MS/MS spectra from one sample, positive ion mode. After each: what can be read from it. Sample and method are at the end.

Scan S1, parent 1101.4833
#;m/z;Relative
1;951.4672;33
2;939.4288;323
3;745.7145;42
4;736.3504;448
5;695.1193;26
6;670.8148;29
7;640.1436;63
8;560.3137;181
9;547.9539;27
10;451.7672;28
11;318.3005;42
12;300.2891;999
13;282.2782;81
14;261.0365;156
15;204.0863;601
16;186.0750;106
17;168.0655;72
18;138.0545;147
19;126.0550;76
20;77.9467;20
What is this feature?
Ion formula probably C51H82KO23+. Another ion of the same compound would help confirm this. Much of the strong signal is not assigned to this ion. Eluted at 6.6 min.

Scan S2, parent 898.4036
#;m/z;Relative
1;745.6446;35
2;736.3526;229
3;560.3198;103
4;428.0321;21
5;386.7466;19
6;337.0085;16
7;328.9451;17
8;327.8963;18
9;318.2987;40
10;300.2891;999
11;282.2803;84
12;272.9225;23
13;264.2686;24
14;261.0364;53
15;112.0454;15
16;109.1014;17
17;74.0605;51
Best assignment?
Neutral losses: C6H10O5 to 736.3526. Small ions: 74.0605 C3H8NO+. Eluted at 6.8 min.

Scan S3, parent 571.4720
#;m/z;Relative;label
1;571.4717;999;C37H63O4+ (precursor)
2;427.9637;39;
3;281.3178;25;
4;261.2212;56;C18H29O+
5;203.2315;27;
6;173.1313;33;
7;149.1322;35;C11H17+
8;121.1014;81;C9H13+
9;119.0855;37;C9H11+
10;111.1170;64;C8H15+
11;109.1009;48;C8H13+
12;107.0854;66;C8H11+
13;97.1015;145;C7H13+
14;95.0860;76;C7H11+
15;93.0702;66;C7H9+
16;83.0859;132;C6H11+
17;81.0702;72;C6H9+
18;81.0439;24;
19;79.0547;72;C6H7+
What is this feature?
Ion formula probably C37H63O4+. Eluted at 7.2 min.

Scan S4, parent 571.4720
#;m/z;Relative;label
1;571.4707;999;C37H63O4+ (precursor)
2;323.9622;34;
3;261.2223;49;C18H29O+
4;256.2375;27;
5;201.1636;37;C15H21+
6;151.0190;30;
7;149.1322;42;C11H17+
8;147.1163;35;C11H15+
9;135.1170;87;C10H15+
10;133.1011;51;C10H13+
11;121.1010;131;C9H13+
12;119.0855;53;C9H11+
13;111.1169;60;C8H15+
14;109.1014;50;C8H13+
15;107.0856;60;C8H11+
16;105.0700;33;C8H9+
17;97.1014;142;C7H13+
18;95.0860;116;C7H11+
19;93.0702;105;C7H9+
20;83.0860;121;C6H11+
21;81.0705;101;C6H9+
22;79.0549;62;C6H7+
Best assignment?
Ion formula probably C37H63O4+. Eluted at 7.3 min.

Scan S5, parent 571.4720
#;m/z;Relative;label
1;571.4714;999;C37H63O4+ (precursor)
2;442.7884;26;
3;261.2218;45;C18H29O+
4;173.1328;24;C13H17+
5;161.1318;32;C12H17+
6;159.1172;34;C12H15+
7;149.1321;29;C11H17+
8;147.1167;30;C11H15+
9;135.1166;88;C10H15+
10;133.1110;25;
11;133.1007;37;C10H13+
12;121.1012;75;C9H13+
13;119.0853;48;C9H11+
14;111.1168;59;C8H15+
15;109.1014;62;C8H13+
16;107.0858;52;C8H11+
17;105.0702;23;C8H9+
18;97.1015;183;C7H13+
19;95.0856;82;C7H11+
20;93.0698;107;C7H9+
21;91.0547;18;C7H7+
22;84.0490;19;
23;83.0860;106;C6H11+
24;81.0705;61;C6H9+
25;79.0547;63;C6H7+
Best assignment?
Ion formula probably C37H63O4+. Eluted at 7.3 min.

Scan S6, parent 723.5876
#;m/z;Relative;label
1;723.5862;999;C42H79N2O7+ (precursor)
2;653.2513;64;
3;623.5006;90;C36H67N2O6+ loss of C6H12O
4;366.3344;70;
5;340.3203;944;C21H42NO2+
6;302.1954;267;C15H28NO5+
7;261.1258;66;
8;202.1075;111;C9H16NO4+
9;184.1696;237;C11H22NO+
10;137.0818;57;C5H13O4+
11;102.0917;444;C5H12NO+
Annotation?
Ion formula probably C42H79N2O7+. Eluted at 7.3 min.

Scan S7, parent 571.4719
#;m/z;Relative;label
1;571.4710;999;C37H63O4+ (precursor)
2;278.2516;21;
3;262.2197;21;
4;261.2214;39;C18H29O+
5;163.1473;22;C12H19+
6;161.1325;33;C12H17+
7;159.1165;19;C12H15+
8;147.1165;33;C11H15+
9;135.1170;48;C10H15+
10;133.1006;33;C10H13+
11;131.0863;24;C10H11+
12;125.1322;20;C9H17+
13;123.1172;26;C9H15+
14;121.1011;88;C9H13+
15;119.0855;25;C9H11+
16;118.9691;17;
17;111.1169;67;C8H15+
18;109.1013;37;C8H13+
19;107.0857;55;C8H11+
20;105.0699;21;C8H9+
21;97.1015;139;C7H13+
22;95.0858;83;C7H11+
23;93.0705;84;C7H9+
24;85.1014;20;C6H13+
25;83.0861;122;C6H11+
26;81.0703;73;C6H9+
27;79.0546;57;C6H7+
What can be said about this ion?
Ion formula probably C37H63O4+. Eluted at 7.3 min.

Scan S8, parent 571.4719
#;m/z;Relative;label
1;571.4709;999;C37H63O4+ (precursor)
2;491.4307;18;
3;397.4193;20;
4;261.2213;48;C18H29O+
5;185.9599;16;
6;161.1322;43;C12H17+
7;147.1167;30;C11H15+
8;145.1005;20;C11H13+
9;135.1165;62;C10H15+
10;133.1009;38;C10H13+
11;125.1322;25;C9H17+
12;121.1013;100;C9H13+
13;119.0853;23;C9H11+
14;111.1168;62;C8H15+
15;109.1013;51;C8H13+
16;107.0855;64;C8H11+
17;105.0700;18;C8H9+
18;97.1013;142;C7H13+
19;95.0859;91;C7H11+
20;93.0703;67;C7H9+
21;91.0546;20;C7H7+
22;83.0860;132;C6H11+
23;81.0703;74;C6H9+
24;79.0547;60;C6H7+
What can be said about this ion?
Ion formula probably C37H63O4+. Eluted at 7.3 min.

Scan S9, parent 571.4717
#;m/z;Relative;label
1;571.4713;999;C37H63O4+ (precursor)
2;317.2480;18;C21H33O2+
3;261.2210;30;C18H29O+
4;175.1476;15;C13H19+
5;173.1331;24;C13H17+
6;161.1323;20;C12H17+
7;159.1167;25;C12H15+
8;149.1322;28;C11H17+
9;147.1170;26;C11H15+
10;145.1011;28;C11H13+
11;135.1167;70;C10H15+
12;133.1008;24;C10H13+
13;131.0852;27;C10H11+
14;123.1169;17;C9H15+
15;121.1012;89;C9H13+
16;119.0854;31;C9H11+
17;111.1169;49;C8H15+
18;109.1012;39;C8H13+
19;107.0855;65;C8H11+
20;105.0699;24;C8H9+
21;97.1015;139;C7H13+
22;95.0857;84;C7H11+
23;93.0702;72;C7H9+
24;91.0548;20;C7H7+
25;85.1017;18;C6H13+
26;83.0860;123;C6H11+
27;81.0704;74;C6H9+
28;79.0548;45;C6H7+
What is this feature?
Ion formula probably C37H63O4+. Eluted at 7.4 min.

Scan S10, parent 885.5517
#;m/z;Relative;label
1;885.5490;86;C55H73N4O6+ (precursor)
2;745.7690;88;
3;607.2541;999;C35H35N4O6+
4;606.2466;254;C35H34N4O6+•
5;579.2607;108;C34H35N4O5+
6;547.8580;47;
7;547.2339;941;C33H31N4O4+
8;127.8449;46;
9;68.0400;38;
Which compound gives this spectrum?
Tentatively Pheophytin-b, C=Cc1c(C)c2cc3nc(c4c5[nH]c(cc6nc(cc1[nH]2)C(C=O)=C6CC)c(C)c5C(=O)C4C(=O)OC)C(CCC(=O)OCC=C(C)CCCC(C)CCCC(C)CCCC(C)C)C3C or a related isomer (C55H72N4O6, [M+H]+). Class: Tetrapyrroles and derivatives. Eluted at 7.5 min.
Chance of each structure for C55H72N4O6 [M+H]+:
  Pheophytin-b, C=Cc1c(C)c2cc3nc(c4c5[nH]c(cc6nc(cc1[nH]2)C(C=O)=C6CC)c(C)c5C(=O)C4C(=O)OC)C(CCC(=O)OCC=C(C)CCCC(C)CCCC(C)CCCC(C)C)C3C (66%)
  something else (34%)

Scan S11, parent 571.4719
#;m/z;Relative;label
1;571.4713;999;C37H63O4+ (precursor)
2;317.2464;11;C21H33O2+
3;261.2198;50;
4;173.1314;20;
5;161.1325;30;C12H17+
6;159.1167;20;C12H15+
7;149.1328;38;C11H17+
8;147.1169;12;C11H15+
9;145.1011;21;C11H13+
10;135.1167;71;C10H15+
11;133.1013;37;C10H13+
12;131.0857;24;C10H11+
13;125.1327;25;C9H17+
14;123.1171;16;C9H15+
15;121.1013;110;C9H13+
16;119.0856;41;C9H11+
17;111.1170;58;C8H15+
18;109.1014;48;C8H13+
19;107.0855;70;C8H11+
20;105.0703;36;C8H9+
21;97.1014;183;C7H13+
22;95.0859;96;C7H11+
23;93.0702;101;C7H9+
24;91.0547;25;C7H7+
25;85.1017;18;C6H13+
26;83.0859;121;C6H11+
27;81.0704;103;C6H9+
28;79.0547;66;C6H7+
Which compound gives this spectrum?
Ion formula probably C37H63O4+. Eluted at 7.5 min.

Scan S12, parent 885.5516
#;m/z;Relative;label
1;885.5549;100;C55H73N4O6+ (precursor)
2;857.5535;50;
3;745.6401;109;
4;607.2542;869;C35H35N4O6+
5;606.2468;235;C35H34N4O6+•
6;579.2619;110;C34H35N4O5+
7;547.2333;999;C33H31N4O4+
8;546.2307;44;C35H32NO5+
9;387.3982;46;C28H51+
10;351.3462;34;
11;345.3839;39;
12;337.4055;50;
13;252.2570;39;
14;240.0872;40;C11H14NO5+
15;236.0412;33;
Which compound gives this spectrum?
Tentatively Pheophytin-b, C=Cc1c(C)c2cc3nc(c4c5[nH]c(cc6nc(cc1[nH]2)C(C=O)=C6CC)c(C)c5C(=O)C4C(=O)OC)C(CCC(=O)OCC=C(C)CCCC(C)CCCC(C)CCCC(C)C)C3C or a related isomer (C55H72N4O6, [M+H]+). Class: Tetrapyrroles and derivatives. Eluted at 7.5 min.
Chance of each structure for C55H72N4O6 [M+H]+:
  Pheophytin-b, C=Cc1c(C)c2cc3nc(c4c5[nH]c(cc6nc(cc1[nH]2)C(C=O)=C6CC)c(C)c5C(=O)C4C(=O)OC)C(CCC(=O)OCC=C(C)CCCC(C)CCCC(C)CCCC(C)C)C3C (65%)
  something else (35%)

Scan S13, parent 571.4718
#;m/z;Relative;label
1;571.4714;999;C37H63O4+ (precursor)
2;317.2463;21;C21H33O2+
3;261.2209;44;C18H29O+
4;173.1320;17;C13H17+
5;161.1328;24;C12H17+
6;159.1168;23;C12H15+
7;149.1325;32;C11H17+
8;147.1171;26;C11H15+
9;145.1012;25;C11H13+
10;135.1166;69;C10H15+
11;133.1007;44;C10H13+
12;131.0855;22;C10H11+
13;125.1327;19;C9H17+
14;123.1173;20;C9H15+
15;121.1014;95;C9H13+
16;119.0854;42;C9H11+
17;111.1171;66;C8H15+
18;109.1014;38;C8H13+
19;107.0858;54;C8H11+
20;105.0701;24;C8H9+
21;97.1013;122;C7H13+
22;95.0859;89;C7H11+
23;93.0703;85;C7H9+
24;91.0545;31;C7H7+
25;85.1016;22;C6H13+
26;83.0859;125;C6H11+
27;81.0703;90;C6H9+
28;79.0546;53;C6H7+
What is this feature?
Ion formula probably C37H63O4+. Eluted at 7.5 min.

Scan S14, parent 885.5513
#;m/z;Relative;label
1;885.5492;130;C55H73N4O6+ (precursor)
2;857.5582;71;C54H73N4O5+ loss of CO
3;746.7023;62;
4;720.6066;35;
5;632.5815;38;
6;618.7426;43;
7;607.2539;999;C35H35N4O6+
8;606.2452;223;C35H34N4O6+•
9;579.2590;153;C34H35N4O5+
10;547.2334;969;C33H31N4O4+
11;373.7051;34;
12;359.6928;36;
13;160.0012;30;
14;106.0964;34;
15;79.9839;29;
Annotation?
Tentatively Pheophytin-b, C=Cc1c(C)c2cc3nc(c4c5[nH]c(cc6nc(cc1[nH]2)C(C=O)=C6CC)c(C)c5C(=O)C4C(=O)OC)C(CCC(=O)OCC=C(C)CCCC(C)CCCC(C)CCCC(C)C)C3C or a related isomer (C55H72N4O6, [M+H]+). Class: Tetrapyrroles and derivatives. Eluted at 7.5 min.
Chance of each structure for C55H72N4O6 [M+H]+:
  Pheophytin-b, C=Cc1c(C)c2cc3nc(c4c5[nH]c(cc6nc(cc1[nH]2)C(C=O)=C6CC)c(C)c5C(=O)C4C(=O)OC)C(CCC(=O)OCC=C(C)CCCC(C)CCCC(C)CCCC(C)C)C3C (66%)
  something else (34%)

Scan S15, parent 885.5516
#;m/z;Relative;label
1;885.5543;118;C55H73N4O6+ (precursor)
2;857.5500;56;
3;806.3094;24;
4;607.2537;933;C35H35N4O6+
5;606.2438;261;
6;579.2573;134;
7;575.2153;26;
8;547.2329;999;C33H31N4O4+
9;493.4685;30;
10;355.6896;23;
11;345.8703;23;
12;86.9272;19;
What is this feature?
Tentatively Pheophytin-b, C=Cc1c(C)c2cc3nc(c4c5[nH]c(cc6nc(cc1[nH]2)C(C=O)=C6CC)c(C)c5C(=O)C4C(=O)OC)C(CCC(=O)OCC=C(C)CCCC(C)CCCC(C)CCCC(C)C)C3C or a related isomer (C55H72N4O6, [M+H]+). Eluted at 7.5 min.
Chance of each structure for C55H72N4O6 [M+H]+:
  Pheophytin-b, C=Cc1c(C)c2cc3nc(c4c5[nH]c(cc6nc(cc1[nH]2)C(C=O)=C6CC)c(C)c5C(=O)C4C(=O)OC)C(CCC(=O)OCC=C(C)CCCC(C)CCCC(C)CCCC(C)C)C3C (66%)
  something else (34%)

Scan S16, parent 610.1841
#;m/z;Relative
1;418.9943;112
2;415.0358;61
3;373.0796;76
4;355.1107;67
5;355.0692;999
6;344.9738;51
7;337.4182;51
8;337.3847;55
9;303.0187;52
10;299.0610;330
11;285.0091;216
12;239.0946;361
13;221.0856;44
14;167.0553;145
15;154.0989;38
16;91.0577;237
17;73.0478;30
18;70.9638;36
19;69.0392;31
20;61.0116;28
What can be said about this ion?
Reads as siloxane background ion. Eluted at 7.5 min.

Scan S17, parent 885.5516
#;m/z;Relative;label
1;885.5417;126;
2;857.5588;52;C54H73N4O5+ loss of CO
3;734.9395;32;
4;607.2540;902;C35H35N4O6+
5;606.2459;233;C35H34N4O6+•
6;579.2604;118;C34H35N4O5+
7;547.2332;999;C33H31N4O4+
8;507.2872;29;
9;389.4715;34;
10;370.4307;28;
11;333.1309;31;
12;231.0105;25;
13;88.0964;23;
14;83.0195;24;
15;64.9698;23;
16;64.0606;21;
What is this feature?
Tentatively Pheophytin-b, C=Cc1c(C)c2cc3nc(c4c5[nH]c(cc6nc(cc1[nH]2)C(C=O)=C6CC)c(C)c5C(=O)C4C(=O)OC)C(CCC(=O)OCC=C(C)CCCC(C)CCCC(C)CCCC(C)C)C3C or a related isomer (C55H72N4O6, [M+H]+). Class: Tetrapyrroles and derivatives. Eluted at 7.6 min.
Chance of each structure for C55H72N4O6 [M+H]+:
  Pheophytin-b, C=Cc1c(C)c2cc3nc(c4c5[nH]c(cc6nc(cc1[nH]2)C(C=O)=C6CC)c(C)c5C(=O)C4C(=O)OC)C(CCC(=O)OCC=C(C)CCCC(C)CCCC(C)CCCC(C)C)C3C (66%)
  something else (34%)

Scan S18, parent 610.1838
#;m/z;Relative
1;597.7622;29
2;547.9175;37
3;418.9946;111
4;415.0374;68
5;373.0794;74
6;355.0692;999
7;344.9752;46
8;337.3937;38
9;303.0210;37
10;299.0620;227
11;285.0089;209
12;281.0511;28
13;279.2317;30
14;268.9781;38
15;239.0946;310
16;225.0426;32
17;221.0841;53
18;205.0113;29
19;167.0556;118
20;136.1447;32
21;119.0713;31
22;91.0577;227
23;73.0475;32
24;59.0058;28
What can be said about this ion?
Reads as siloxane background ion. Eluted at 7.6 min.

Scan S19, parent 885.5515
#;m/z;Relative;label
1;885.5560;98;C55H73N4O6+ (precursor)
2;857.5509;43;
3;721.7809;17;
4;607.2540;999;C35H35N4O6+
5;606.2457;215;C35H34N4O6+•
6;579.2584;111;C34H35N4O5+
7;575.2247;18;
8;547.2334;944;C33H31N4O4+
9;162.1203;13;
10;83.0862;13;
What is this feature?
Tentatively Pheophytin-b, C=Cc1c(C)c2cc3nc(c4c5[nH]c(cc6nc(cc1[nH]2)C(C=O)=C6CC)c(C)c5C(=O)C4C(=O)OC)C(CCC(=O)OCC=C(C)CCCC(C)CCCC(C)CCCC(C)C)C3C or a related isomer (C55H72N4O6, [M+H]+). Class: Tetrapyrroles and derivatives. Eluted at 7.6 min.
Chance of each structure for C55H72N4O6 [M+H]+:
  Pheophytin-b, C=Cc1c(C)c2cc3nc(c4c5[nH]c(cc6nc(cc1[nH]2)C(C=O)=C6CC)c(C)c5C(=O)C4C(=O)OC)C(CCC(=O)OCC=C(C)CCCC(C)CCCC(C)CCCC(C)C)C3C (67%)
  something else (33%)

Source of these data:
Species: Medinilla magnifica
Instrument: Orbitrap Fusion
Material: stem
Setting: botanical garden, adult live plants
Dataset: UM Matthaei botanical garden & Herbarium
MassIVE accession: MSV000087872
